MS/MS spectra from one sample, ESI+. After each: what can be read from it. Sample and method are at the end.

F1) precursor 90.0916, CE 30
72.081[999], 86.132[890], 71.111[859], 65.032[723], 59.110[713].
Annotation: The ion is C4H12NO+. A better scan would help confirm this. Much of the strong signal is not assigned to this ion. Observed at 10.9 min.

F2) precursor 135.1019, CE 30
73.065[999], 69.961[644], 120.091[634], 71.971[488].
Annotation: Likely formula C6H14O3 ([M+H]+, ion C6H15O3+). Much of the strong signal is not assigned to this ion. Observed at 10.8 min.

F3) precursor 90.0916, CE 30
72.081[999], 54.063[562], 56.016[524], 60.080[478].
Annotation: The ion is C4H12NO+. Observed at 10.8 min.

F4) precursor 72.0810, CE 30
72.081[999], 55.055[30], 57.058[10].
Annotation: The ion is C4H10N+. Estimated probability 1.00. Observed at 10.9 min.
Peak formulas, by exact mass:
55.055: C4H7+ (loss of NH3)
72.081: C4H10N+ (precursor)

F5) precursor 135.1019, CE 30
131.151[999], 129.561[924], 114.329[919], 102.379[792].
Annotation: The ion is C6H15O3+. A better scan would help confirm this. Much of the strong signal is not assigned to this ion. Observed at 10.9 min.

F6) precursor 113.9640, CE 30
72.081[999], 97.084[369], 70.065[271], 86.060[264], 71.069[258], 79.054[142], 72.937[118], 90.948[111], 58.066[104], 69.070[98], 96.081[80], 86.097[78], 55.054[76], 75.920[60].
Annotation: No formula scored well. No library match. The spectrum may be mixed. Observed at 10.9 min.

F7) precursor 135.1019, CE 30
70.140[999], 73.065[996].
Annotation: The ion is C6H15O3+. A better scan would help confirm this. Observed at 11.0 min.

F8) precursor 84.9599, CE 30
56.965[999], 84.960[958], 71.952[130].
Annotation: Reads as inorganic or metal-containing ion. A better scan would help confirm this. Estimated probability 0.78. Observed at 10.9 min.

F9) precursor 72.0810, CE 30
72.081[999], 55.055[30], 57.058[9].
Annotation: The ion is C4H10N+. Estimated probability 1.00. Observed at 10.9 min.
Peak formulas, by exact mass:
55.055: C4H7+ (loss of NH3)
72.081: C4H10N+ (precursor)

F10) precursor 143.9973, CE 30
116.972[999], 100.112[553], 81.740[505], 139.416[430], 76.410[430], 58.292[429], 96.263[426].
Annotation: Reads as inorganic or metal-containing ion. A better scan would help confirm this. Estimated probability 0.78. Observed at 10.8 min.

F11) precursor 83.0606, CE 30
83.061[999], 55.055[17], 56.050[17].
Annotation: Likely formula C4H6N2 ([M+H]+, ion C4H7N2+). Observed at 10.9 min.

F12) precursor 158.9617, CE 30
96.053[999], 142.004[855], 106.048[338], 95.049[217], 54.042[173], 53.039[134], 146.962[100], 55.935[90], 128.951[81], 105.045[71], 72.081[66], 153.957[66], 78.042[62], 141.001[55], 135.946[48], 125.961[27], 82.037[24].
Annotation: No formula scored well. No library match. The spectrum may be mixed. Observed at 10.9 min.

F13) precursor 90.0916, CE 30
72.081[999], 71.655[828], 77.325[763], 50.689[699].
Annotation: The ion is C4H12NO+. A better scan would help confirm this. Much of the strong signal is not assigned to this ion. Observed at 10.9 min.

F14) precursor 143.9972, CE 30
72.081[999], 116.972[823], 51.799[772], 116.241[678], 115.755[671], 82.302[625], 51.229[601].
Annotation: Reads as inorganic or metal-containing ion. A better scan would help confirm this. Estimated probability 0.78. Observed at 10.9 min.

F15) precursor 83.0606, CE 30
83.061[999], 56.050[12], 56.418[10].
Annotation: Likely formula C4H6N2 ([M+H]+, ion C4H7N2+). A better scan would help confirm this. Estimated probability 0.86. Observed at 10.9 min.
Peak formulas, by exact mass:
56.050: C3H6N+ (loss of HCN)
83.061: C4H7N2+ (precursor)
Ranked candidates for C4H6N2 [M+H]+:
Fomepizole, Cc1cn[nH]c1 (31%)
4-methylimidazole, Cc1cnc[nH]1 (5%)
N-methylpyrazole, Cn1cccn1 (3%)
5-methyl-1H-pyrazole, Cc1ccn[nH]1 (3%)
1-Methylimidazole, Cn1ccnc1 (3%)
none of these (55%)

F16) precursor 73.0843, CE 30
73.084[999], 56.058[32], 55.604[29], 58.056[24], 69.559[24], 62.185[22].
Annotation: The ion is C4H10N+. The selected precursor is its M+1 isotope peak. Observed at 10.9 min.

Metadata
Sample origin: Homo sapiens
Acquired on: Thermo Q Exactive Plus Orbitrap
Material: jejunum lumen supernatant
Method: HILIC, positive mode
Time: time point 16
This injection: factor: Time point 16
Study: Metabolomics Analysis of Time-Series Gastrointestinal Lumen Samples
